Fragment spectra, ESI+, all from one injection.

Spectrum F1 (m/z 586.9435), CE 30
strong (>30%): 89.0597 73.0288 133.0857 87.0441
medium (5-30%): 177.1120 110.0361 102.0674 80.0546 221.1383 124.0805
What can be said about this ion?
Low-mass fragments fit 89.0597 C4H9O2+, 87.0441 C4H7O2+, 73.0288 C3H5O2+. Often a marker: 89.0597 (polyethylene glycol unit); isomers are possible. No confident formula. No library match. The spectrum may be mixed. RT = 11.4 min

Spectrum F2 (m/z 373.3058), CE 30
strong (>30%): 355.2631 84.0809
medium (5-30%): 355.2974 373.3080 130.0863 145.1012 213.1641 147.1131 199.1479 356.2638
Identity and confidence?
Best ion formula, uncertain: C20H41N2O4+. This ion alone may not settle the call. The spectrum may be mixed. RT = 11.6 min

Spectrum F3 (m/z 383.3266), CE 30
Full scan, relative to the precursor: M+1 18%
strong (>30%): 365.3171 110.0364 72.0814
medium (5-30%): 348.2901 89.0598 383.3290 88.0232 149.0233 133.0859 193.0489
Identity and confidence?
Best ion formula, uncertain: C22H43N2O3+. Confidence 0.57. RT = 11.6 min.
Peaks:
72.0814 C4H10N+
110.0364 C6H6O2+•
348.2901 C22H38NO2+
365.3171 C22H41N2O2+
383.3290 C22H43N2O3+ precursor

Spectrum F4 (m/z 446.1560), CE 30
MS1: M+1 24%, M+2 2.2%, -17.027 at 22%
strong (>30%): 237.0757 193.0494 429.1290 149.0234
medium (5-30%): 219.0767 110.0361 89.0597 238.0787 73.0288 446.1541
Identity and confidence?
Losses from the precursor: NH3 to 429.1290. Tentative formulas, best first: C21H24N3O8+ 0.88. Under C21H24N3O8+: fragment formulas: 429.1290 C21H21N2O8+, 237.0757 C12H13O5+, 219.0767 C11H11N2O3+, 193.0494 C10H9O4+, 149.0234 C8H5O3+, 89.0597 C4H9O2+, 73.0288 C3H5O2+. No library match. RT = 11.6 min

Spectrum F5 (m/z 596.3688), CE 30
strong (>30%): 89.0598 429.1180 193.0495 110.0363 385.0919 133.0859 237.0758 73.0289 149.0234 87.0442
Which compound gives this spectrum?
Low-mass fragments fit 89.0598 C4H9O2+, 87.0442 C4H7O2+, 73.0289 C3H5O2+. Often a marker: 89.0598 (polyethylene glycol unit); isomers are possible. No confident formula. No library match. The spectrum may be mixed. RT = 11.6 min

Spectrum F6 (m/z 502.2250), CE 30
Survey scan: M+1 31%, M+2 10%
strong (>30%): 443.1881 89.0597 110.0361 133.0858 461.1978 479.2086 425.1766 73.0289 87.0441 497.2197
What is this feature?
Best ion formula, uncertain: C18H36N3O13+. Confidence 0.74. RT = 11.8 min.
Peaks:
73.0289 C3H5O2+
87.0441 C4H7O2+
89.0597 C4H9O2+
110.0361 C6H6O2+•
425.1766 C16H29N2O11+
443.1881 C16H31N2O12+
461.1978 C16H33N2O13+

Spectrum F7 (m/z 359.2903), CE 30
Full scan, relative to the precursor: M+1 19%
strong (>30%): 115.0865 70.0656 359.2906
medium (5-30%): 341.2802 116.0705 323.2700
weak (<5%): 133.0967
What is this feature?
[M+H]+ of C19H38N2O4; probably 3-hydroxytetradecanoyl ornithine, CCCCCCCCCCCC(O)CC(=O)NC(CCCN)C(=O)O or a near isomer. Confidence 0.83. RT = 11.8 min.
Peaks:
70.0656 C4H8N+
115.0865 C5H11N2O+
116.0705 C5H10NO2+
323.2700 C19H35N2O2+
341.2802 C19H37N2O3+
359.2906 C19H39N2O4+ precursor
Possible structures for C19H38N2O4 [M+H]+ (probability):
3-hydroxytetradecanoyl ornithine, CCCCCCCCCCCC(O)CC(=O)NC(CCCN)C(=O)O, p=0.83
not listed, p=0.17

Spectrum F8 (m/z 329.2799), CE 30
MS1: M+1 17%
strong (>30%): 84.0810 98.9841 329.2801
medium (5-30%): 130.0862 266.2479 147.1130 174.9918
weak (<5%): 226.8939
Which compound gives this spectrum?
Tentatively Lauroyl Lysine, CCCCCCCCCCCC(=O)NCCCCC(N)C(=O)O or a related isomer (C18H36N2O3, [M+H]+). Confidence 0.50. RT = 11.9 min.
Peaks:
84.0810 C5H10N+
130.0862 C6H12NO2+
147.1130 C6H15N2O2+
266.2479 C17H32NO+
329.2801 C18H37N2O3+ precursor
Possible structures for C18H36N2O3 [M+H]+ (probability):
Lauroyl Lysine, CCCCCCCCCCCC(=O)NCCCCC(N)C(=O)O, p=0.50
not listed, p=0.50

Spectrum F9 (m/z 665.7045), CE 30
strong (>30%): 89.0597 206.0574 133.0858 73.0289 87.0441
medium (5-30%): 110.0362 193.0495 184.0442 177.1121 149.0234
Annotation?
Low-mass fragments fit 89.0597 C4H9O2+, 87.0441 C4H7O2+, 73.0289 C3H5O2+. Often a marker: 89.0597 (polyethylene glycol unit); isomers are possible. No confident formula. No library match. The spectrum may be mixed. RT = 11.9 min

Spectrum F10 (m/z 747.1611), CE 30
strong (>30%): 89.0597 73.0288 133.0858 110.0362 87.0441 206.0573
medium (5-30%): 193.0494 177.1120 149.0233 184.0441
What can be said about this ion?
Low-mass fragments fit 89.0597 C4H9O2+, 87.0441 C4H7O2+, 73.0288 C3H5O2+. Often a marker: 89.0597 (polyethylene glycol unit); isomers are possible. No confident formula. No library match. RT = 12.0 min

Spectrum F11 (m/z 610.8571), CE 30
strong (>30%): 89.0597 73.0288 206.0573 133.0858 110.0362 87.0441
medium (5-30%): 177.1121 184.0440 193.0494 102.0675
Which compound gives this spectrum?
Low-mass fragments fit 89.0597 C4H9O2+, 87.0441 C4H7O2+, 73.0288 C3H5O2+. Often a marker: 89.0597 (polyethylene glycol unit); isomers are possible. No confident formula. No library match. RT = 12.0 min

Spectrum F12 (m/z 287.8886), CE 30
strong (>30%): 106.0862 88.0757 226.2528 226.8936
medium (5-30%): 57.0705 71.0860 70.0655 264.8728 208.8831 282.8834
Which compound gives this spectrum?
Likely inorganic or metal-containing ion. Confidence 0.80. The spectrum may be mixed. RT = 12.2 min

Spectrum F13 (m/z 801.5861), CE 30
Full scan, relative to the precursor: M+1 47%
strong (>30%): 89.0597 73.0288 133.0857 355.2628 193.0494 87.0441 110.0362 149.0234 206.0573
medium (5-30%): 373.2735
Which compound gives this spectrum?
Low-mass fragments fit 89.0597 C4H9O2+, 87.0441 C4H7O2+, 73.0288 C3H5O2+. Often a marker: 89.0597 (polyethylene glycol unit); isomers are possible. No confident formula. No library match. RT = 12.3 min

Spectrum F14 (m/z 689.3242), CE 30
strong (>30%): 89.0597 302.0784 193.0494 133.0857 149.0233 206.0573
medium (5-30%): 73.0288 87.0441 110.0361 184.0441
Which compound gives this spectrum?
Low-mass fragments fit 89.0597 C4H9O2+, 87.0441 C4H7O2+, 73.0288 C3H5O2+. Often a marker: 89.0597 (polyethylene glycol unit); isomers are possible. No confident formula. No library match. The spectrum may be mixed. RT = 12.4 min

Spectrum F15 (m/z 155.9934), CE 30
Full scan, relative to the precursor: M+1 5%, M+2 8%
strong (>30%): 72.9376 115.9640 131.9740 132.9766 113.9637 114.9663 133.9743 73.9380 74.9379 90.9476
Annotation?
Likely inorganic or metal-containing ion. Confidence 0.80. RT = 12.9 min

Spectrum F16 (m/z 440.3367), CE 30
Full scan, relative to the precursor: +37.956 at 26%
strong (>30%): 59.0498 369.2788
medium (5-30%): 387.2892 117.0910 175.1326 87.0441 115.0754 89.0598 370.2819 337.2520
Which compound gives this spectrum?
Best ion formula, uncertain: C25H46NO5+. Confidence 0.80. RT = 13.2 min.
Peaks:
59.0498 C3H7O+
87.0441 C4H7O2+
115.0754 C6H11O2+
117.0910 C6H13O2+
175.1326 C9H19O3+
337.2520 C24H33O+
369.2788 C25H37O2+
387.2892 C25H39O3+
Possible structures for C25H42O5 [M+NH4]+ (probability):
CC(CC(C)C1CCC2C3C(O)CC4CC(O)CCC4(C)C3CC(O)C12C)C(=O)O, p=0.14
7-Methyl-cholic acid, CC(CCC(=O)O)C1CCC2C3C(CC(O)C12C)C1(C)CCC(O)CC1CC3(C)O, p=0.10
CC(CCC(=O)O)C1CCC2C3C(O)C(C)C4CC(O)CCC4(C)C3CC(O)C12C, p=0.04
Homocholic acid, CC(CCCC(=O)O)C1CCC2C3C(O)CC4CC(O)CCC4(C)C3CC(O)C12C, p=0.04
Cholic Acid, Methyl Ester, COC(=O)CCC(C)C1CCC2C3C(O)CC4CC(O)CCC4(C)C3CC(O)C12C, p=0.03
not listed, p=0.65

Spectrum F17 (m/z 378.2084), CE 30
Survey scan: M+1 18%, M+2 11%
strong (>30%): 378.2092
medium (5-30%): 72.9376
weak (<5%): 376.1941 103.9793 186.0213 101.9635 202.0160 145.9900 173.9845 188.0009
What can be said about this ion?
No confident formula. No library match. RT = 14.0 min

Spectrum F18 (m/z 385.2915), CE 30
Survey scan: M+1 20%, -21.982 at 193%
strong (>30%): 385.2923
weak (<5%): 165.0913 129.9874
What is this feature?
Composition C20H42NaO5+; not identified further. This ion alone may not settle the call. RT = 14.3 min

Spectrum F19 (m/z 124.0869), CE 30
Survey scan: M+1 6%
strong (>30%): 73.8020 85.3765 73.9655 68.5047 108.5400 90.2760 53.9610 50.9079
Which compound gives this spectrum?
Best ion formula, uncertain: C6H10N3+. Much of the strong signal is not assigned to this ion. RT = 14.9 min

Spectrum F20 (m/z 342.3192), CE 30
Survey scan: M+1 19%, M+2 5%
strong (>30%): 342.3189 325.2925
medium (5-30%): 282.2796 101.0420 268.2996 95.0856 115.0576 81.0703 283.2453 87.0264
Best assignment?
Likely formula C21H43NS ([M+H]+, ion C21H44NS+). Confidence 0.84. RT = 14.9 min.
Peaks:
81.0703 C6H9+
87.0264 C4H7S+
95.0856 C7H11+
101.0420 C5H9S+
115.0576 C6H11S+
268.2996 C18H38N+
283.2453 C18H35S+
325.2925 C21H41S+
342.3189 C21H44NS+ precursor

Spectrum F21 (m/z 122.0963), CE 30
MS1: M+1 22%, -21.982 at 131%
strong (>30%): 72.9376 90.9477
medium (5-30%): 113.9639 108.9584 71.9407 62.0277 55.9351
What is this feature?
Best ion formula, uncertain: C8H12N+. Much of the strong signal is not assigned to this ion. RT = 18.1 min

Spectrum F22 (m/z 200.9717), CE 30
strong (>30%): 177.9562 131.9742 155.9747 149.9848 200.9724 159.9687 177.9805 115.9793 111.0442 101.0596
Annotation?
Likely inorganic or metal-containing ion. Confidence 0.65. The spectrum may be mixed. RT = 19.3 min

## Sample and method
MS platform: Thermo Scientific Q Exactive Plus
